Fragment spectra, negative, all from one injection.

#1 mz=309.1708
Masse 51.9759, Int. 18
Masse 59.0132, Int. 40 C2H3O2-
Masse 78.9190, Int. 16
Masse 115.0770, Int. 23 C6H11O2- (C11H14O3 lost)
Masse 151.0769, Int. 18 C9H11O2- (C8H14O3 lost)
Masse 156.9893, Int. 21
Masse 162.1053, Int. 100 C11H14O-•
Masse 180.0800, Int. 25 C10H12O3-•
Masse 183.1395, Int. 33 C11H19O2- (C6H6O3 lost)
Masse 196.0370, Int. 20 C9H8O5-•
Masse 237.1496, Int. 21 C14H21O3- (C3H4O2 lost)
Masse 277.1815, Int. 31
Masse 309.1714, Int. 39 C17H25O5- precursor
What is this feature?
Best ion formula, uncertain: C17H25O5-. It comes off at 12.4 min. Energy setting: 40.

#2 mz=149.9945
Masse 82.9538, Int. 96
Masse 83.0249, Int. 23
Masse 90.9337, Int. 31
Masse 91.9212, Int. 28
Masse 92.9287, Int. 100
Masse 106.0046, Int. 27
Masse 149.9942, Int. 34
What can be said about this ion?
Likely inorganic or metal-containing ion. It comes off at 12.4 min. Energy setting: 40.

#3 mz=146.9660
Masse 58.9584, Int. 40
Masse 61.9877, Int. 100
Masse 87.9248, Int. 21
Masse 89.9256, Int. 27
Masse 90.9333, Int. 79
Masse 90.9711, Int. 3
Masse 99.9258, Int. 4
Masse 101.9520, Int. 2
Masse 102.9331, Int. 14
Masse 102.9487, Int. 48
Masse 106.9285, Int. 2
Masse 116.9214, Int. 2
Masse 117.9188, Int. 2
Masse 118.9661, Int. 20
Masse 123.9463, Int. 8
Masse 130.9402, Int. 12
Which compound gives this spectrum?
Likely inorganic or metal-containing ion. The spectrum may be mixed. It comes off at 12.4 min. Energy setting: 40.

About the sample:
Sample origin: Canis lupus familiaris
Instrument: Thermo Q Exactive Orbitrap
Run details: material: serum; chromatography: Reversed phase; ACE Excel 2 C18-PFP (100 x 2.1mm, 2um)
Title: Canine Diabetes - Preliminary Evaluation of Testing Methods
